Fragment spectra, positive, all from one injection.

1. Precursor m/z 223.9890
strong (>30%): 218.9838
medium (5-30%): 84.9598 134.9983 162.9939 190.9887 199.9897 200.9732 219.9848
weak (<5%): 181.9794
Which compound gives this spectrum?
Reads as metal adduct ion. It comes off at 0.2 min.

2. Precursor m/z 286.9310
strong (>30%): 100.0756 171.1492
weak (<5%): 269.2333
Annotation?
No confident formula. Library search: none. It comes off at 0.2 min.

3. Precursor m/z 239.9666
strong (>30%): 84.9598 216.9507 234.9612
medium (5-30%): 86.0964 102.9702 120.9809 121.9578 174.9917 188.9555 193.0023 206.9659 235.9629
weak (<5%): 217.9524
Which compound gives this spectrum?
Reads as inorganic or metal-containing ion. It comes off at 0.2 min.

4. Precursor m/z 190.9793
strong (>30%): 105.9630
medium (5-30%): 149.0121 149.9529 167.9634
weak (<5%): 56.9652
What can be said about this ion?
Reads as inorganic or metal-containing ion. This scan alone may not settle the call. It comes off at 0.3 min.

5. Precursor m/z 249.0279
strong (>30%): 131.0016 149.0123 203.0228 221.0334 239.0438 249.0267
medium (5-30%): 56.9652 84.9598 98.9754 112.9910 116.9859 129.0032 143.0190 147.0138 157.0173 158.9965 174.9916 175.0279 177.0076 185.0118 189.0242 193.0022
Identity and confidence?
Probably not a sample metabolite as such: calcium adduct ion, CaC7H13O7+. This scan alone may not settle the call. It comes off at 0.3 min.

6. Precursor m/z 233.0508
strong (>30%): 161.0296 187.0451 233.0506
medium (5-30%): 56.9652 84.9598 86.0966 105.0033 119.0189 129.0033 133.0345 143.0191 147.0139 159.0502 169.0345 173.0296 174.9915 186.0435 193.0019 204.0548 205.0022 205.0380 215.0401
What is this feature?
Precursor loses H2O to 215.0401, CH2O2 to 187.0451, CH2O2 + H2O to 169.0345, C2H2O3 to 159.0502. No confident formula. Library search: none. It comes off at 0.3 min.

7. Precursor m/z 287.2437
strong (>30%): 100.0756 [C5H10NO+ from *CCCNC(C)=O] 171.1492 [C9H19N2O+ from *CCCCNCCCNC(C)=O]
medium (5-30%): 287.2436 [precursor]
weak (<5%): 269.2331 [C14H29N4O+ (H2O lost)]
Which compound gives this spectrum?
Likely N1,N12-Diacetylspermine, CC(=O)NCCCNCCCCNCCCNC(C)=O (C14H30N4O2, [M+H]+). It comes off at 0.3 min.
Candidates for C14H30N4O2 [M+H]+, with the chance of each: N1,N12-Diacetylspermine, CC(=O)NCCCNCCCCNCCCNC(C)=O: 73% | other: 27%

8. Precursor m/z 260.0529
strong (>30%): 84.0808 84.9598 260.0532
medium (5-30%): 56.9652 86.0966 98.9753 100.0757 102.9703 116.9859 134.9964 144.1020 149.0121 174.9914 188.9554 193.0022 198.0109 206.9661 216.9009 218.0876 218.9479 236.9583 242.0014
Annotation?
Reads as inorganic or metal-containing ion. This scan alone may not settle the call. It comes off at 0.3 min.

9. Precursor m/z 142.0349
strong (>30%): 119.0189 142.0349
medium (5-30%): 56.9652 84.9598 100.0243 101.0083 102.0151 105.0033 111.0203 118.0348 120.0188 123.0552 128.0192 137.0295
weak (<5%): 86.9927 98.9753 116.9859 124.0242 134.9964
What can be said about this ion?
Precursor loses C2H2O to 100.0243. No confident formula. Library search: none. It comes off at 0.3 min.

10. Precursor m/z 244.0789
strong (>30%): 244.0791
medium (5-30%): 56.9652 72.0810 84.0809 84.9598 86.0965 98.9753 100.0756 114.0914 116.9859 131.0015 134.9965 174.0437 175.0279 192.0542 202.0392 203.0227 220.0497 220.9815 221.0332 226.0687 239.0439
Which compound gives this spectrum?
Ion formula probably C8H15NNaO6+. This scan alone may not settle the call. It comes off at 0.3 min.

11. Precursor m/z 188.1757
strong (>30%): 72.0810 [C4H10N+ (C5H12N2O lost)] 100.0756 [C5H10NO+ (C4H12N2 lost)] 171.1491 [C9H19N2O+ (NH3 lost)] 188.1755 [precursor]
medium (5-30%): 56.9652 84.0808 [C5H10N+ (C4H12N2O lost)] 84.9598 88.0757 [C4H10NO+ (C5H12N2 lost)] 98.9753 101.0597 114.0913 [C6H12NO+ (C3H10N2 lost)] 116.9858 117.1022 [C5H13N2O+ (C4H9N lost)] 129.1021 [C6H13N2O+ (C3H9N lost)] 130.0862 134.9963 142.0348 152.1069 160.0281 164.0230 165.0067 170.1175
What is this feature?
Tentatively N1-Acetylspermidine, CC(=O)NCCCNCCCCN or a related isomer (C9H21N3O, [M+H]+). It comes off at 0.3 min.

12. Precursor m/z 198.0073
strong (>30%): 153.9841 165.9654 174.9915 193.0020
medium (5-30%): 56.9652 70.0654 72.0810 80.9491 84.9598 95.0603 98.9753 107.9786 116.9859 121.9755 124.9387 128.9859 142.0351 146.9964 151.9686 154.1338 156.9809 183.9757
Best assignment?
Probably not a sample metabolite as such: calcium adduct ion, CaC6H8NO4+. This scan alone may not settle the call. It comes off at 0.3 min.

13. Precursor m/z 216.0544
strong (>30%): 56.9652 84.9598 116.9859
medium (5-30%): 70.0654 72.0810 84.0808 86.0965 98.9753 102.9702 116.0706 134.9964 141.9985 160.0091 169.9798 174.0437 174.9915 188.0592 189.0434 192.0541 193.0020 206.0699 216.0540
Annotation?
Probably not a sample metabolite as such: calcium adduct ion, CaC7H14NO4+. It comes off at 0.3 min.

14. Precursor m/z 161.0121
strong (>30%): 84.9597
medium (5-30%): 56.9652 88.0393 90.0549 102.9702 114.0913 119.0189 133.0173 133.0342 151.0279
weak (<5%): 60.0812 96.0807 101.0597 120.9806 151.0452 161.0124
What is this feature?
Probably not a sample metabolite as such: calcium adduct ion, CaC4H9O4+. It comes off at 0.3 min.

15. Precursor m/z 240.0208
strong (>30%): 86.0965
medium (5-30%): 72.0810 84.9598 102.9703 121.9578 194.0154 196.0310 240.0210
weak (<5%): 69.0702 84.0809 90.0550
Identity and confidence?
Precursor loses CO2 to 196.0310. No confident formula. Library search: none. It comes off at 0.3 min.

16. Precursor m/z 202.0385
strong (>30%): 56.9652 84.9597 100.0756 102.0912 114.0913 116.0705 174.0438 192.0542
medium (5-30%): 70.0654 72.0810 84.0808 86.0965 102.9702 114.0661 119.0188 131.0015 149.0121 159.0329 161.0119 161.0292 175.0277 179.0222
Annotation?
Precursor loses HCN to 175.0277, CO to 174.0438, HNCO to 159.0329. Low-mass fragments fit 114.0661 C4H8N3O+, 70.0654 C4H8N+. No confident formula. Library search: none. It comes off at 0.3 min.

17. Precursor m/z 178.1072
strong (>30%): 56.0500 [C3H6N+ (C4H10O4 lost)] 102.0549 [C4H8NO2+ (C3H8O2 lost)] 116.0706 [C5H10NO2+ (C2H6O2 lost)] 132.1019 [C6H14NO2+ (CH2O2 lost)]
medium (5-30%): 70.0654 [C4H8N+ (C3H8O4 lost)] 72.0447 [C3H6NO+ (C4H10O3 lost)] 74.0239 [C2H4NO2+ (C5H12O2 lost)] 74.0603 [C3H8NO+ (C4H8O3 lost)] 88.0757 [C4H10NO+ (C3H6O3 lost)] 96.0443 [C5H6NO+ (C2H10O3 lost)] 114.0550 [C5H8NO2+ (C2H8O2 lost)] 132.0655 [C5H10NO3+ (C2H6O lost)] 178.1075 [precursor]
weak (<5%): 84.0445 [C4H6NO+ (C3H10O3 lost)] 160.0969 [C7H14NO3+ (H2O lost)]
Best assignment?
Tentatively CC(CO)NC(C(=O)O)C(C)O or a related isomer (C7H15NO4, [M+H]+). It comes off at 0.4 min.
Candidates for C7H15NO4 [M+H]+, with the chance of each: CC(CO)NC(C(=O)O)C(C)O: 46% | CC(NC(C)(C)C(=O)O)C(O)O: 13% | 2-[[(2S)-1,1-dihydroxypropan-2-yl]amino]butanoic acid, CCC(NC(C)C(O)O)C(=O)O: 10% | other: 31%

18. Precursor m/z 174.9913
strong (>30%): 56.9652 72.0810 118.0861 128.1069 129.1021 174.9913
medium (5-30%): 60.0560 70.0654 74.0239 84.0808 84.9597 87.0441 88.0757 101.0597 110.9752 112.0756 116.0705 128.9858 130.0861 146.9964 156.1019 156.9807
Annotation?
Precursor loses H2O to 156.9807, CO to 146.9964, CH2O2 to 128.9858, CH2O2 + H2O to 110.9752. Low-mass fragments fit 74.0239 C2H4NO2+. No confident formula. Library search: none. It comes off at 0.4 min.

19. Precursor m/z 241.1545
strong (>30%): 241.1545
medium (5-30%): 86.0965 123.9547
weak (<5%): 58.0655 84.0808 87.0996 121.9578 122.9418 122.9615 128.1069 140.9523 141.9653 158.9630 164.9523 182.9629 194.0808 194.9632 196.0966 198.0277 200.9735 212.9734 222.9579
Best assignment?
Ion formula probably C12H21N2O3+. It comes off at 0.4 min.

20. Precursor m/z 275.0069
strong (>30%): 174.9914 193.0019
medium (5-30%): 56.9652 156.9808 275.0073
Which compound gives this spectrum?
Reads as metal adduct ion. It comes off at 0.4 min.

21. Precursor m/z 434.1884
strong (>30%): 169.0972 [C8H13N2O2+] 434.1890 [precursor]
medium (5-30%): 70.0654 [C4H8N+] 72.0810 [C4H10N+] 121.0647 [C8H9O+] 127.0865 [C6H11N2O+] 138.0913 [C8H12NO+] 201.0691 257.1969 [C12H25N4O2+ (C5H7NO2S2 lost)] 306.1294 [C12H24N3O2S2+ (C5H8N2O2 lost)] 323.1567 [C12H27N4O2S2+ (C5H5NO2 lost)] 416.1783 [C17H30N5O3S2+ (H2O lost)]
weak (<5%): 86.0965 [C5H12N+] 112.0393 [C5H6NO2+] 112.1120 [C7H14N+] 174.9914 183.1128 [C9H15N2O2+] 217.1047 [C14H17S+] 235.0567 240.1705 [C12H22N3O2+ (C5H10N2O2S2 lost)] 272.1423 [C12H22N3O2S+ (C5H10N2O2S lost)] 392.1785 [C15H30N5O3S2+ (C2H2O lost)]
Which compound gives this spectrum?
Ion C17H32N5O4S2+, likely [M+H]+ of C17H31N5O4S2; structure open. Class: Carboxylic acids and derivatives. It comes off at 0.4 min.

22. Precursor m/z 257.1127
strong (>30%): 125.0709 [C6H9N2O+ (C5H8O4 lost)] 240.0866 [C11H14NO5+ (NH3 lost)] 257.1130 [precursor]
medium (5-30%): 82.0652 [C5H8N+ (C6H9NO5 lost)] 85.0649 [C5H9O+ (C6H8N2O4 lost)] 86.0965 [C5H12N+ (C6H5NO5 lost)] 108.0443 [C6H6NO+ (C5H11NO4 lost)] 149.0233 [C8H5O3+ (C3H12N2O2 lost)]
weak (<5%): 67.0546 [C5H7+ (C6H10N2O5 lost)] 70.0654 [C4H8N+ (C7H9NO5 lost)] 84.9597 95.0491 [C6H7O+ (C5H10N2O4 lost)] 97.0284 [C5H5O2+ (C6H12N2O3 lost)] 114.0913 [C6H12NO+ (C5H5NO4 lost)] 156.9833 164.9891 174.9912 192.9836 193.0019 210.9942 238.9893 241.0899
What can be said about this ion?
Tentatively 1-(beta-Ribofuranosyl)-1,4-dihydronicotinamide, NC(=O)C1=CN(C2OC(CO)C(O)C2O)C=CC1 (C11H16N2O5, [M+H]+). It comes off at 0.4 min.
Candidates for C11H16N2O5 [M+H]+, with the chance of each: 1-(beta-Ribofuranosyl)-1,4-dihydronicotinamide, NC(=O)C1=CN(C2OC(CO)C(O)C2O)C=CC1: 54% | NC(=O)C1=CN(C2(O)COC(CO)C2O)C=CC1: 3% | other: 43%

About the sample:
Organism: Homo sapiens
Instrument: Q Exactive
Study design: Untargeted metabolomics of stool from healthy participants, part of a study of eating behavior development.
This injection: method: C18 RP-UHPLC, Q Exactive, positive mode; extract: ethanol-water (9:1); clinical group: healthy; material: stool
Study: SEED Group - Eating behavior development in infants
